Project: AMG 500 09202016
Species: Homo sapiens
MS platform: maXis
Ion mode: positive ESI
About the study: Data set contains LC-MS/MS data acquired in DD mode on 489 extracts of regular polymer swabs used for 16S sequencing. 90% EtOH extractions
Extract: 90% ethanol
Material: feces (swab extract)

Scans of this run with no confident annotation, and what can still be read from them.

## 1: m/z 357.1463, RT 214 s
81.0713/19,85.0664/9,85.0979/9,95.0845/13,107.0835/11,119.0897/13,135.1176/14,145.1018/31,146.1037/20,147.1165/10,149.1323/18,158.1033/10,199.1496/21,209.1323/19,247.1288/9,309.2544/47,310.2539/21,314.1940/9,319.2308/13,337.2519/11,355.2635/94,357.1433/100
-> By mass alone: 149.1323 C11H17+, 147.1165 C11H15+, 145.1018 C11H13+, 135.1176 C10H15+.

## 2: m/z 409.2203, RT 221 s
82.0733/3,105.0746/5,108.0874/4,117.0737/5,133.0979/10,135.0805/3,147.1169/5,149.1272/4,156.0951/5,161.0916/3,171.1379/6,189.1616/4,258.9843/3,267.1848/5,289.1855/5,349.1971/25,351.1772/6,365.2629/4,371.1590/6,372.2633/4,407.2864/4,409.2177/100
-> Ion formula probably C20H34NaO7+.

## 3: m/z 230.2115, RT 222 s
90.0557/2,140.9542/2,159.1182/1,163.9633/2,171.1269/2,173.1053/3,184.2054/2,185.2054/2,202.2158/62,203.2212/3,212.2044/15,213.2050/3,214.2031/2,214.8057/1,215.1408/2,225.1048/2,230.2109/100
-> Likely formula C13H27NO2 ([M+H]+, ion C13H28NO2+). This scan alone may not settle the call. Confidence 0.85.
Peak formulas, by exact mass: 202.2158 = C12H28NO+ (loss of CO); 230.2109 = C13H28NO2+ precursor

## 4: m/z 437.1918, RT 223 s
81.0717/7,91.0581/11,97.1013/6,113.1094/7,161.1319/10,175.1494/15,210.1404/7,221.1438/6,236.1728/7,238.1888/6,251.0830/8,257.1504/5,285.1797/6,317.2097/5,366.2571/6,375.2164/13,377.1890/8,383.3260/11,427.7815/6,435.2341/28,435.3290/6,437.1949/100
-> Ion formula probably C24H30NaO6+. This scan alone may not settle the call.

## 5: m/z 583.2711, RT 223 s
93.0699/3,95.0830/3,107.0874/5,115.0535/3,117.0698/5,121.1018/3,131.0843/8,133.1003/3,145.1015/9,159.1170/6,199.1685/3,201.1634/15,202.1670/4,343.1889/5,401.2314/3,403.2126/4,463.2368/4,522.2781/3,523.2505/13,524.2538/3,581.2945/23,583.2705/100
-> Ion formula probably C27H44NaO12+. This scan alone may not settle the call. Confidence 0.77.
Peak formulas, by exact mass: 93.0699 = C7H9+; 115.0535 = C9H7+; 117.0698 = C9H9+; 121.1018 = C9H13+; 131.0843 = C10H11+; 133.1003 = C10H13+; 145.1015 = C11H13+; 159.1170 = C12H15+; 199.1685 = C12H23O2+; 201.1634 = C15H21+; 343.1889 = C19H28NaO4+; 522.2781 = C26H43NaO9+•; 523.2505 = C25H40NaO10+ (loss of C2H4O2); 583.2705 = C27H44NaO12+ precursor

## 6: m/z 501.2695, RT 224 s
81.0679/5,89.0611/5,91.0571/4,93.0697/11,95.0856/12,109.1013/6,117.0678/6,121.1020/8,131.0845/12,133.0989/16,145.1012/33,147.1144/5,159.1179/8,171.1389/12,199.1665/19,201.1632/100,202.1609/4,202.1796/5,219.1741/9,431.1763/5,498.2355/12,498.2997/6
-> Ion formula probably C25H41O10+. This scan alone may not settle the call. Confidence 0.78.
Peak formulas, by exact mass: 93.0697 = C7H9+; 95.0856 = C7H11+; 109.1013 = C8H13+; 121.1020 = C9H13+; 131.0845 = C10H11+; 145.1012 = C11H13+; 201.1632 = C15H21+; 219.1741 = C15H23O+

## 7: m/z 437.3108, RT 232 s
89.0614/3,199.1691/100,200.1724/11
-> Tentatively CCCCCCCCCC(=O)OCCOCCOCCOCCOCCOCCO (C22H44O8, [M+H]+). Confidence 0.57.
Structure candidates for C22H44O8 [M+H]+, most likely first: CCCCCCCCCC(=O)OCCOCCOCCOCCOCCOCCO (57%); none of these (43%)
Peak formulas, by exact mass: 199.1691 = C12H23O2+

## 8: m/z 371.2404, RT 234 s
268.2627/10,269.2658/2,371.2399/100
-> Composition C18H36NaO6+; not identified further. This ion alone may not settle the call.

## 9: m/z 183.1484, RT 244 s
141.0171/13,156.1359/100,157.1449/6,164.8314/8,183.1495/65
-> Composition C10H19N2O+; not identified further. This scan alone may not settle the call. Much of the strong signal is not assigned to this ion.

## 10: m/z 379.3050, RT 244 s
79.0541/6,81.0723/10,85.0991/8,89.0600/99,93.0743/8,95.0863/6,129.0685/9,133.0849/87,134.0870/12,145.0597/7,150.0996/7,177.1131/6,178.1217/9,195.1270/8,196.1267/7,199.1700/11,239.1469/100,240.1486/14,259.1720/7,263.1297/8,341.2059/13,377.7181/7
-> Ion formula probably C20H43O6+. This scan alone may not settle the call. Confidence 0.89.
Structure candidates for C20H42O6 [M+H]+, most likely first: 2-[2-[2-[2-(2-decoxyethoxy)ethoxy]ethoxy]ethoxy]ethanol, CCCCCCCCCCOCCOCCOCCOCCOCCO (26%); CC(C)CCCCCCCOCCOCCOCCOCCOCCO (10%); CCCCCCC(C)CCOCCOCCOCCOCCOCCO (7%); CCCCCCCC(C)COCCOCCOCCOCCOCCO (3%); CCCCCC(CC)CCOCCOCCOCCOCCOCCO (3%); none of these (51%)
Peak formulas, by exact mass: 79.0541 = C6H7+; 89.0600 = C4H9O2+; 95.0863 = C7H11+; 133.0849 = C6H13O3+; 199.1700 = C12H23O2+; 239.1469 = C10H23O6+

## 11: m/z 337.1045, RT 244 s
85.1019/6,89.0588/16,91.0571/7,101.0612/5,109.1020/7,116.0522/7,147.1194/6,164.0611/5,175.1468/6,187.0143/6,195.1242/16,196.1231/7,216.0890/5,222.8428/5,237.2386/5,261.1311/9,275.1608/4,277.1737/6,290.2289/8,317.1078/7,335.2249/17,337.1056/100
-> Ion formula probably C18H18NaO5+. This scan alone may not settle the call.

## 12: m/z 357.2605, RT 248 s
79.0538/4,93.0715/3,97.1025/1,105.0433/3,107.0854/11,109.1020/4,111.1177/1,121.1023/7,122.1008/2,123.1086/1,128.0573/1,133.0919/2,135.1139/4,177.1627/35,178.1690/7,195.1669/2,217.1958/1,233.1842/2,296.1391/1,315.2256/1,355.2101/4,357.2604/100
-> By mass alone: 109.1020 C8H13+, 107.0854 C8H11+, 79.0538 C6H7+.

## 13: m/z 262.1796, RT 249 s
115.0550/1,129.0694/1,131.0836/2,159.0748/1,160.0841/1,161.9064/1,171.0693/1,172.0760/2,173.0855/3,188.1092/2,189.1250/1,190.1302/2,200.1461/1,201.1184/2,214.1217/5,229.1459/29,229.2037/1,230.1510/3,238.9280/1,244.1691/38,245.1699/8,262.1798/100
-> Likely formula C16H23NO2 ([M+H]+, ion C16H24NO2+). This scan alone may not settle the call. Confidence 0.79.
Peak formulas, by exact mass: 214.1217 = C14H16NO+ (loss of C2H8O); 229.1459 = C15H19NO+•; 244.1691 = C16H22NO+ (loss of H2O); 262.1798 = C16H24NO2+ precursor

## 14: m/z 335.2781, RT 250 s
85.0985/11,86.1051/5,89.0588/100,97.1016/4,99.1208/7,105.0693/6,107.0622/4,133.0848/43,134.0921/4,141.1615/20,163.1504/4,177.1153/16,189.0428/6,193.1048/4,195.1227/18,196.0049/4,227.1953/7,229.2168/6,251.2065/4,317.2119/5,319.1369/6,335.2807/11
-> Likely formula C18H38O5 ([M+H]+, ion C18H39O5+). Confidence 0.89.
Structure candidates for C18H38O5 [M+H]+, most likely first: 2-[2-[2-(2-decoxyethoxy)ethoxy]ethoxy]ethanol, CCCCCCCCCCOCCOCCOCCOCCO (19%); 2-[2-[2-[2-(3-methylnonoxy)ethoxy]ethoxy]ethoxy]ethanol, CCCCCCC(C)CCOCCOCCOCCOCCO (4%); none of these (77%)
Peak formulas, by exact mass: 97.1016 = C7H13+; 105.0693 = C8H9+; 195.1227 = C8H19O5+; 229.2168 = C14H29O2+; 335.2807 = C18H39O5+ precursor

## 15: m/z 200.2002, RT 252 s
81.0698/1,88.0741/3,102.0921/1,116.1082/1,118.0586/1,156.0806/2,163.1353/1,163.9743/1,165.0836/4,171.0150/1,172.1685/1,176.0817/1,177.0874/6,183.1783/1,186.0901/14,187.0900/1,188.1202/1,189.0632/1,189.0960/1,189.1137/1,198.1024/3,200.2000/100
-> Composition C12H26NO+; not identified further.
